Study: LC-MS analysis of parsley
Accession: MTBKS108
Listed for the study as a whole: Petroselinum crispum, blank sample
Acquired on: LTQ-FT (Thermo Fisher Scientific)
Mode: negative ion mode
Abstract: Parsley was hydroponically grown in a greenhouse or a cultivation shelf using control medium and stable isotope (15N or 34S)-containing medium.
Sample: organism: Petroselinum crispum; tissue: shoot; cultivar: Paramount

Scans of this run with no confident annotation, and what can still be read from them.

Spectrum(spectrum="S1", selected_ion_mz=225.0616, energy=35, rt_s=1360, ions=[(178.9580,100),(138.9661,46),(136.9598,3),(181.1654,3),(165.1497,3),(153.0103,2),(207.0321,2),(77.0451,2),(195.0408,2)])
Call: Best ion formula, uncertain: C7H13O8-. Much of the strong signal is not assigned to this ion.

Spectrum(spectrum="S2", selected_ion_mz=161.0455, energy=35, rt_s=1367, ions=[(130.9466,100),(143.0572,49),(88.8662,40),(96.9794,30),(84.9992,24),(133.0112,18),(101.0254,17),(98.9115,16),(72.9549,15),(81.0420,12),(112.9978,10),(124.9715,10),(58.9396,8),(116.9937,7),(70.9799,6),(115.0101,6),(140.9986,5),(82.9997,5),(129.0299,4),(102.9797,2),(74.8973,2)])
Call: Best ion formula, uncertain: C6H9O5-. Much of the strong signal is not assigned to this ion.

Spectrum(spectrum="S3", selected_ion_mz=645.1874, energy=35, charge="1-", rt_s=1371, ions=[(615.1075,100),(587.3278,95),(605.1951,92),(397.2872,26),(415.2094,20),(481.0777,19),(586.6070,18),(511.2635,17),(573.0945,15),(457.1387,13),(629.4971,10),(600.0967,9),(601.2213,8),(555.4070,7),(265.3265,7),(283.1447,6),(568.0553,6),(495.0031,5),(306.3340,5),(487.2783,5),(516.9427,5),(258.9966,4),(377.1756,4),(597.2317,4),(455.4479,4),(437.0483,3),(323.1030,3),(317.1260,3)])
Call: Best ion formula, uncertain: C24H37O20-. Much of the strong signal is not assigned to this ion.

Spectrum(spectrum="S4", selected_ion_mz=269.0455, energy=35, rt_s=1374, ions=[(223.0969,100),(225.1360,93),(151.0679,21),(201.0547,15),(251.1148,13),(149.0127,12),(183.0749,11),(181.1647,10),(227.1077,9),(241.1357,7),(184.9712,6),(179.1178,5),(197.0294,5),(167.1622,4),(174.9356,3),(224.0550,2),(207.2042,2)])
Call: The ion is C15H9O5-. This scan alone may not settle the call. Much of the strong signal is not assigned to this ion.

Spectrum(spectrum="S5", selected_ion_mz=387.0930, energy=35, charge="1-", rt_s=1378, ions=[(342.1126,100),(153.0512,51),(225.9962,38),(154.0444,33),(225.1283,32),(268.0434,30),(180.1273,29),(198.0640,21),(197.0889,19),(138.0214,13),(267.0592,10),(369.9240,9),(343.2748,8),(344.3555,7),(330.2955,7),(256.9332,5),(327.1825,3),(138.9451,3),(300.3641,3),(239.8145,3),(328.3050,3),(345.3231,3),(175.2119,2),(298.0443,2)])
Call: Best ion formula, uncertain: C16H19O11-. This scan alone may not settle the call. Much of the strong signal is not assigned to this ion.

Spectrum(spectrum="S6", selected_ion_mz=383.1194, energy=35, rt_s=1379, ions=[(341.0720,100,"C11H17O12- (loss of C3H6)"),(323.1992,41),(339.1032,4),(365.1036,3),(247.1829,3),(274.7999,3),(320.1644,2)])
Call: [2M-H]- of C7H12O6; a weak lead is Quinic acid, O=C(O)C1(O)CC(O)C(O)C(O)C1 or something close to it. This ion alone may not settle the call. Estimated probability 0.51.

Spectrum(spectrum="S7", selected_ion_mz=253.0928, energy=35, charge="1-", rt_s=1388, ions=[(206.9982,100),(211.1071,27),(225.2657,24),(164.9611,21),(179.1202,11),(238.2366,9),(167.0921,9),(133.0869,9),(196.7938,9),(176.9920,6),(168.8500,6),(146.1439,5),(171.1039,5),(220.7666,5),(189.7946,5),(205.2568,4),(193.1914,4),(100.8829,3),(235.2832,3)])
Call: Best ion formula, uncertain: C9H17O8-. Much of the strong signal is not assigned to this ion.

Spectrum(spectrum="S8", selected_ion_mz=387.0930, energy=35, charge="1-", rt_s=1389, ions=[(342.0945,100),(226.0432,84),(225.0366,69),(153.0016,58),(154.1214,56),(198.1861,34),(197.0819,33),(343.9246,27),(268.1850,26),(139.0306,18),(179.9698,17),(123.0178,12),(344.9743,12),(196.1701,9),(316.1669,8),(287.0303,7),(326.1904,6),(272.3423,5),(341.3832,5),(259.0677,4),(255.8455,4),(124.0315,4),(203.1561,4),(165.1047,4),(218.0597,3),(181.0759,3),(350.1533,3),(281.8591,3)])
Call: Best ion formula, uncertain: C16H19O11-. Much of the strong signal is not assigned to this ion.

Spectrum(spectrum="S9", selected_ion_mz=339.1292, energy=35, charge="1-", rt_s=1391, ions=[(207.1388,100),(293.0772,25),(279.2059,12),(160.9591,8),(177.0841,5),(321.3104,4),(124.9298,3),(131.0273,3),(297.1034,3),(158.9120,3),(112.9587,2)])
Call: Best ion formula, uncertain: C13H23O10-. This scan alone may not settle the call. Much of the strong signal is not assigned to this ion.

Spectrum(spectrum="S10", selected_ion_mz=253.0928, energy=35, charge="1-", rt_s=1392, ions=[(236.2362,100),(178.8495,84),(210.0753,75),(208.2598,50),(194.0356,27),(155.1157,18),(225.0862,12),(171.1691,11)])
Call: Best ion formula, uncertain: C9H17O8-. Much of the strong signal is not assigned to this ion.

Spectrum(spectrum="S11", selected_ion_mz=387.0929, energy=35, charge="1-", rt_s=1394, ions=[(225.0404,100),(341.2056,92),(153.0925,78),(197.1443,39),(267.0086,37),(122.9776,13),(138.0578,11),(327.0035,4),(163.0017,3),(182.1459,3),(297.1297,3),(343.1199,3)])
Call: Best ion formula, uncertain: C16H19O11-. This scan alone may not settle the call. Much of the strong signal is not assigned to this ion.

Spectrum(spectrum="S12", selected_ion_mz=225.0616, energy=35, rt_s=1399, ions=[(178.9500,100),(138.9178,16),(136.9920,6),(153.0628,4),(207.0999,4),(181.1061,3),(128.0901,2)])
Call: Best ion formula, uncertain: C7H13O8-. Much of the strong signal is not assigned to this ion. The spectrum may be mixed.

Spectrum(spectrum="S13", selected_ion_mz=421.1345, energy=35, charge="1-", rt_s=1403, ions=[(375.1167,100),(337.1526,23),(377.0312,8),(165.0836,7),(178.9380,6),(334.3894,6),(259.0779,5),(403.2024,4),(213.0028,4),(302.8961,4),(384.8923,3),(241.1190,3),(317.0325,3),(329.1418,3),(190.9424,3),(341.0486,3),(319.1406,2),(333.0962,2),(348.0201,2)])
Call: Best ion formula, uncertain: C17H25O12-. This scan alone may not settle the call. Much of the strong signal is not assigned to this ion.

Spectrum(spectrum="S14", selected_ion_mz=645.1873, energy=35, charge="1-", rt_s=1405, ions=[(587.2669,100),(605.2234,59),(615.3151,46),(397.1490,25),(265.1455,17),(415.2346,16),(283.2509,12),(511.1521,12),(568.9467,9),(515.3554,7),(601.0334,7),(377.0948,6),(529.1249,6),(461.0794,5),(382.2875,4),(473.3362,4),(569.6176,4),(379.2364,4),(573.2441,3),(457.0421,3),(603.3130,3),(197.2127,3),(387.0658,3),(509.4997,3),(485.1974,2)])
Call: Best ion formula, uncertain: C24H37O20-. Much of the strong signal is not assigned to this ion.

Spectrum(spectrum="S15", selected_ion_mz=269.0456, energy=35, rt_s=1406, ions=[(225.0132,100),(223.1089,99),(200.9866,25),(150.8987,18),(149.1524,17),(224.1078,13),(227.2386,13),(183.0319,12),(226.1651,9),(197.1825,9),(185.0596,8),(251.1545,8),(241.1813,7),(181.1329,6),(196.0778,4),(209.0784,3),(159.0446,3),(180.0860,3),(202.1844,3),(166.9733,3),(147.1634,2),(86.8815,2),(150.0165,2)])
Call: Best ion formula, uncertain: C15H9O5-. This scan alone may not settle the call. Much of the strong signal is not assigned to this ion.
